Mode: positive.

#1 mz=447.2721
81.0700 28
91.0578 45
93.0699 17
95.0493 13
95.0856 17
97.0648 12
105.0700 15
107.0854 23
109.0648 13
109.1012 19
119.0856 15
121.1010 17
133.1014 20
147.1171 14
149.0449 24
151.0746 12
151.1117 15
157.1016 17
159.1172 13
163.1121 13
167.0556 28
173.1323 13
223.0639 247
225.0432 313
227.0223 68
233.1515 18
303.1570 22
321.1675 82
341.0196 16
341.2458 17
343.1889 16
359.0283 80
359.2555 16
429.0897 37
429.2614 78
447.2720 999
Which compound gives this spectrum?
Likely siloxane background ion. Confidence 0.95. Retention time: 10.1 min.

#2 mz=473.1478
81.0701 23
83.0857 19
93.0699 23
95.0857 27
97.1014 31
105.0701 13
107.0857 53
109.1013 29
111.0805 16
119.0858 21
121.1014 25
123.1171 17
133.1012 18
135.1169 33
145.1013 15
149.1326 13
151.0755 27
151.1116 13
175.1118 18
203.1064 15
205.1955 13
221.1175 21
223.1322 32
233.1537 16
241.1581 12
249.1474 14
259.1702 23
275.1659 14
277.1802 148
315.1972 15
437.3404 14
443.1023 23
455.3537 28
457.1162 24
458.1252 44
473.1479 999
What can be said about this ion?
Candidate ion formulas, none certain: C21H29O10S+, score 0.86. If right, neutral C21H28O10S, [M+H]+. Assuming C21H29O10S+: fragment formulas: 457.1162 C20H25O10S+, 443.1023 C19H23O10S+, 277.1802 C17H25O3+, 259.1702 C17H23O2+, 241.1581 C17H21O+, 233.1537 C15H21O2+, 223.1322 C13H19O3+, 221.1175 C13H17O3+, 205.1955 C15H25+, 203.1064 C13H15O2+, 175.1118 C12H15O+, 151.1116 C10H15O+, 151.0755 C9H11O2+, 149.1326 C11H17+, 145.1013 C11H13+, 135.1169 C10H15+, 133.1012 C10H13+, 123.1171 C9H15+, 121.1014 C9H13+, 119.0858 C9H11+, 111.0805 C7H11O+, 109.1013 C8H13+, 107.0857 C8H11+, 105.0701 C8H9+, 97.1014 C7H13+, 95.0857 C7H11+, 93.0699 C7H9+, 83.0857 C6H11+, 81.0701 C6H9+. Retention time: 10.1 min.

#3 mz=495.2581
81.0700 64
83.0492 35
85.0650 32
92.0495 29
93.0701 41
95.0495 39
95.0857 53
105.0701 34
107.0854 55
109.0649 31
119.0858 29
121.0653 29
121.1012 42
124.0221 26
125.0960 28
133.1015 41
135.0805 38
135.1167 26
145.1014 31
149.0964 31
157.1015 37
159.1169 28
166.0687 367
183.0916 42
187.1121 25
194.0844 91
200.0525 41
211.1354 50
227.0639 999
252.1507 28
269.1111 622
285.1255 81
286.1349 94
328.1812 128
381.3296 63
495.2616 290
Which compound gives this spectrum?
Ion formula probably C31H35N4S+. Confidence 0.75. Retention time: 10.2 min.
Peak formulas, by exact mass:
81.0700 = C6H9+
93.0701 = C7H9+
95.0857 = C7H11+
107.0854 = C8H11+
121.1012 = C9H13+
133.1015 = C10H13+
166.0687 = C9H12NS+
183.0916 = C12H11N2+
200.0525 = C12H10NS+
227.0639 = C13H11N2S+
269.1111 = C16H17N2S+
286.1349 = C19H16N3+
328.1812 = C22H22N3+
495.2616 = C31H35N4S+ precursor

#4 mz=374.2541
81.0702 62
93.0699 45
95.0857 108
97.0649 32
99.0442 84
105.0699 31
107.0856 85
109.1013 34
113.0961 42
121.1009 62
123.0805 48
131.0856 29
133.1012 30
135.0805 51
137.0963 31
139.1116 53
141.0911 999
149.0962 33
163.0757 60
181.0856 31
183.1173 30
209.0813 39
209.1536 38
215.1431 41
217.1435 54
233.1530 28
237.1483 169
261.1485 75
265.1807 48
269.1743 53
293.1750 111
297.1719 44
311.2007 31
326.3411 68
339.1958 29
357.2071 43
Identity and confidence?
C19H36NO6+; most likely C19H32O6 as [M+NH4]+. No structure assigned. Confidence 0.70. Retention time: 10.2 min.
Peak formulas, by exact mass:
81.0702 = C6H9+
93.0699 = C7H9+
95.0857 = C7H11+
99.0442 = C5H7O2+
107.0856 = C8H11+
113.0961 = C7H13O+
121.1009 = C9H13+
123.0805 = C8H11O+
135.0805 = C9H11O+
139.1116 = C9H15O+
141.0911 = C8H13O2+
163.0757 = C10H11O2+
217.1435 = C11H21O4+
261.1485 = C16H21O3+
265.1807 = C16H25O3+
269.1743 = C15H25O4+
293.1750 = C17H25O4+ loss of C2H11NO2

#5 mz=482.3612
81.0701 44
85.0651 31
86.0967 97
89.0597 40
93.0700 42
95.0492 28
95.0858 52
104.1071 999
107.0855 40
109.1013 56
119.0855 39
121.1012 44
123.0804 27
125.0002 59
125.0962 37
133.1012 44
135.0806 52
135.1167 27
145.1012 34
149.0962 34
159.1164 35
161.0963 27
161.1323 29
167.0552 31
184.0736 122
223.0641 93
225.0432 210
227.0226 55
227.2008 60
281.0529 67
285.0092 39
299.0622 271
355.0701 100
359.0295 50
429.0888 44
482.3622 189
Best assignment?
Likely the lipid PC O-16:0 (C24H52NO6P, [M+H]+). Confidence 0.76. Retention time: 10.2 min.
Peak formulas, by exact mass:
81.0701 = C6H9+
86.0967 = C5H12N+
93.0700 = C7H9+
95.0858 = C7H11+
104.1071 = C5H14NO+
109.1013 = C8H13+
121.1012 = C9H13+
125.0002 = C2H6O4P+
133.1012 = C10H13+
135.0806 = C9H11O+
184.0736 = C5H15NO4P+
227.2008 = C14H27O2+
482.3622 = C24H53NO6P+ precursor

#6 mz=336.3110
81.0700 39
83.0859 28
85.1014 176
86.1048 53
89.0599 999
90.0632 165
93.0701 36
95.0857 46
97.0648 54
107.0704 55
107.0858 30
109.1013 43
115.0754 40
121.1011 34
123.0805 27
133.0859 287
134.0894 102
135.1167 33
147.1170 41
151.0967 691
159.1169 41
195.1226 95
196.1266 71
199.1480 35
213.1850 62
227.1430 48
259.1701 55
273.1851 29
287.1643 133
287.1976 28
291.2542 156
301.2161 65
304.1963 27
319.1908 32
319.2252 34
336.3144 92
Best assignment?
Likely Triethylene Glycol Monododecyl Ether, CCCCCCCCCCCCOCCOCCOCCO or a close isomer (C18H38O4, [M+NH4]+). Confidence 0.87. Retention time: 10.2 min.
Ranked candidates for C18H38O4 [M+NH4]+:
Triethylene Glycol Monododecyl Ether, CCCCCCCCCCCCOCCOCCOCCO: 43%
none of these: 57%
Peak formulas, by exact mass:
85.1014 = C6H13+
95.0857 = C7H11+
97.0648 = C6H9O+
107.0704 = C4H11O3+
109.1013 = C8H13+
147.1170 = C11H15+
151.0967 = C6H15O4+
291.2542 = C16H35O4+ loss of C2H7N
336.3144 = C18H42NO4+ precursor

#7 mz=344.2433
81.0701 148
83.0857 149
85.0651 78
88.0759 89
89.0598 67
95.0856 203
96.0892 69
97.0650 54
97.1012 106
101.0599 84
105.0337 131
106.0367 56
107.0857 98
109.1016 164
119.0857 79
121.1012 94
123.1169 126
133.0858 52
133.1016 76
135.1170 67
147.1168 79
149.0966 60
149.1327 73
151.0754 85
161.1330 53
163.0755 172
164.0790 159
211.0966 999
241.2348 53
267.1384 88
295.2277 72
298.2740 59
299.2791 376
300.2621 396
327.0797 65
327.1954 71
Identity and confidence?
Ion formula probably C18H34NO5+. This ion alone may not settle the call. Much of the strong signal is not assigned to this ion. Retention time: 10.3 min.

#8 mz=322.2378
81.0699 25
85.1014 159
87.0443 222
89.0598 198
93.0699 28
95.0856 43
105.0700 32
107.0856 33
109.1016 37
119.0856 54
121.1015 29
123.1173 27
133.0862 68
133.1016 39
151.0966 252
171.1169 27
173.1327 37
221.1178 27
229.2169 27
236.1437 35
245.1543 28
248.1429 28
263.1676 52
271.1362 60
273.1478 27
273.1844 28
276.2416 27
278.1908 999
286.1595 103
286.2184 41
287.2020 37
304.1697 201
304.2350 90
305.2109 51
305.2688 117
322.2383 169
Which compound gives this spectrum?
C19H32NO3+; most likely C19H28O3 as [M+NH4]+. No structure assigned. Much of the strong signal is not assigned to this ion. Retention time: 10.3 min.

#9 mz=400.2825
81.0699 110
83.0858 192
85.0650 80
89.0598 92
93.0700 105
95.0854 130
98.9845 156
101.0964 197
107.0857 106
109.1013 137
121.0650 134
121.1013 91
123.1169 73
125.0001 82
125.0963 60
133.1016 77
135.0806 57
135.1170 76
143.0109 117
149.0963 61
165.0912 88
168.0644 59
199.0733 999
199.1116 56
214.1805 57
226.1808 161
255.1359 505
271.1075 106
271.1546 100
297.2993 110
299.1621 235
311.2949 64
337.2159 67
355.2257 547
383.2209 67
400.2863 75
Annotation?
Ion formula probably C18H43NO6P+. Confidence 0.53. Retention time: 10.3 min.
Peak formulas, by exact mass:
81.0699 = C6H9+
83.0858 = C6H11+
85.0650 = C5H9O+
89.0598 = C4H9O2+
93.0700 = C7H9+
95.0854 = C7H11+
98.9845 = H4O4P+
101.0964 = C6H13O+
107.0857 = C8H11+
109.1013 = C8H13+
121.0650 = C8H9O+
121.1013 = C9H13+
123.1169 = C9H15+
125.0001 = C2H6O4P+
125.0963 = C8H13O+
133.1016 = C10H13+
135.0806 = C9H11O+
135.1170 = C10H15+
143.0109 = C2H8O5P+
149.0963 = C10H13O+
165.0912 = C10H13O2+
199.0733 = C6H16O5P+
214.1805 = C12H24NO2+
255.1359 = C10H24O5P+
299.1621 = C12H28O6P+
355.2257 = C16H36O6P+ loss of C2H7N
400.2863 = C18H43NO6P+ precursor

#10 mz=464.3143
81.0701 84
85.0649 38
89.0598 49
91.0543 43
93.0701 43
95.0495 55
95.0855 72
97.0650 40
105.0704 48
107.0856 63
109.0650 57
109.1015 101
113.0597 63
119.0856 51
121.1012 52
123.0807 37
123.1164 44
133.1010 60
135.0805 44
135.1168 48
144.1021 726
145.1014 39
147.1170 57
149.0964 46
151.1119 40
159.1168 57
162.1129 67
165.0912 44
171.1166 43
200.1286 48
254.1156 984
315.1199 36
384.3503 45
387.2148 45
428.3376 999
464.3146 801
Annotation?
Neutral losses: HCl to 428.3376. Fragments with one fitting formula: 162.1129 C7H16NO3+, 159.1168 C12H15+, 147.1170 C11H15+, 144.1021 C7H14NO2+, 133.1010 C10H13+, 121.1012 C9H13+, 119.0856 C9H11+, 113.0597 C6H9O2+, 109.1015 C8H13+, 109.0650 C7H9O+, 107.0856 C8H11+, 95.0855 C7H11+, 95.0495 C6H7O+, 81.0701 C6H9+. Retention time: 10.3 min.

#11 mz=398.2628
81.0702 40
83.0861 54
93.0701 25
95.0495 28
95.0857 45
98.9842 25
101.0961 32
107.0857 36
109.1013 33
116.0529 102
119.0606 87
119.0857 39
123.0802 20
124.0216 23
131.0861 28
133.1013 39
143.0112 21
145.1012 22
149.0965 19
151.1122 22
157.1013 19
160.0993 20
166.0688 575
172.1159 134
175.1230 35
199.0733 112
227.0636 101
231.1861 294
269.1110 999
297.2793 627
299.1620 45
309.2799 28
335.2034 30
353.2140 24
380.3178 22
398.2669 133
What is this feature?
Ion formula probably C24H36N3S+. Confidence 0.69. Retention time: 10.3 min.
Peak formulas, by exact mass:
81.0702 = C6H9+
83.0861 = C6H11+
95.0857 = C7H11+
116.0529 = C5H10NS+
119.0606 = C7H7N2+
166.0688 = C9H12NS+
172.1159 = C9H18NS+
227.0636 = C13H11N2S+
231.1861 = C15H23N2+
269.1110 = C16H17N2S+
398.2669 = C24H36N3S+ precursor

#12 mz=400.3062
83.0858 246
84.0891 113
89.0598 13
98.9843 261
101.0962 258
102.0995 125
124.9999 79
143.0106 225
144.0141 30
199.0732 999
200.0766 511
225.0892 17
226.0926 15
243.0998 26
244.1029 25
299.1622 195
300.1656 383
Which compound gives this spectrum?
Composition C22H42NO5+; not identified further. A better scan would help confirm this. Much of the strong signal is not assigned to this ion. Retention time: 10.3 min.

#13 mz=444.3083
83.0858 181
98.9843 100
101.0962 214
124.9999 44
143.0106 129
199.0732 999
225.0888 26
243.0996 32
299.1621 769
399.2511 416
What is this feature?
C20H47NO7P+; most likely C20H43O7P as [M+NH4]+. No structure assigned. Confidence 0.85. Retention time: 10.3 min.
Ranked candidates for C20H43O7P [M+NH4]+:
CCCCCCOCCOP(=O)(OCCOCCCC)OCCOCCCC (in silico): 10%
none of these: 90%
Peak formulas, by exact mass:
83.0858 = C6H11+
98.9843 = H4O4P+
101.0962 = C6H13O+
124.9999 = C2H6O4P+
143.0106 = C2H8O5P+
199.0732 = C6H16O5P+
299.1621 = C12H28O6P+
399.2511 = C18H40O7P+ loss of C2H7N

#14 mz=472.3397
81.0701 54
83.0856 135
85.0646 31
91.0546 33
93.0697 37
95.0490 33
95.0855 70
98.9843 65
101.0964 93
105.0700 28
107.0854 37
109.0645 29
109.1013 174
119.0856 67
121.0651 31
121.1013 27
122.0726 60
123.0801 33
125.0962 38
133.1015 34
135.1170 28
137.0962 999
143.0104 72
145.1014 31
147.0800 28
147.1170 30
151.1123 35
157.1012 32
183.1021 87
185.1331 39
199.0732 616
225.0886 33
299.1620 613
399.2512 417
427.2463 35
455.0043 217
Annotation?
Ion formula probably C27H47NNaO4+. This ion alone may not settle the call. Confidence 0.81. Retention time: 10.3 min.
Peak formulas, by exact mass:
81.0701 = C6H9+
83.0856 = C6H11+
95.0855 = C7H11+
101.0964 = C6H13O+
109.1013 = C8H13+
119.0856 = C9H11+
137.0962 = C9H13O+
143.0104 = C7H4NaO2+
183.1021 = C10H15O3+
199.0732 = C11H12NaO2+
299.1620 = C17H24NaO3+
399.2512 = C23H36NaO4+ loss of C4H11N

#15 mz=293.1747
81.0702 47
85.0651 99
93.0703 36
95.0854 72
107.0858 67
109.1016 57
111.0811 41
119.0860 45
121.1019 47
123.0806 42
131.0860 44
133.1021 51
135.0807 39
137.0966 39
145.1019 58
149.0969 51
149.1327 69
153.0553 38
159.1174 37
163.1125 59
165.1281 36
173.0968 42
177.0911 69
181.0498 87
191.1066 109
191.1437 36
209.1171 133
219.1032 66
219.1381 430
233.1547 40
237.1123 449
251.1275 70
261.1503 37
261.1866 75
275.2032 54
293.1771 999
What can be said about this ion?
Candidate ion formulas, none certain: C17H25O4+, score 0.75. If right, neutral C17H24O4, [M+H]+. Assuming C17H25O4+: fragment formulas: 251.1275 C14H19O4+, 237.1123 C13H17O4+, 233.1547 C15H21O2+, 219.1381 C14H19O2+, 209.1171 C12H17O3+, 191.1437 C13H19O+, 191.1066 C12H15O2+, 181.0498 C9H9O4+, 177.0911 C11H13O2+, 173.0968 C12H13O+, 165.1281 C11H17O+, 163.1125 C11H15O+, 159.1174 C12H15+, 153.0553 C8H9O3+, 149.1327 C11H17+, 149.0969 C10H13O+, 145.1019 C11H13+, 137.0966 C9H13O+, 135.0807 C9H11O+, 133.1021 C10H13+, 131.0860 C10H11+, 123.0806 C8H11O+, 121.1019 C9H13+, 119.0860 C9H11+, 111.0811 C7H11O+, 109.1016 C8H13+, 107.0858 C8H11+, 95.0854 C7H11+, 93.0703 C7H9+, 85.0651 C5H9O+, 81.0702 C6H9+. Neutral losses: C3H6 to 251.1275, C4H8 to 237.1123. Retention time: 10.4 min.

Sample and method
Source given for the study: Ocean Environmental Samples
Instrument: Q Exactive
Method: Q Exactive
Data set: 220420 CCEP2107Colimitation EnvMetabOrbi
Keywords: Ocean
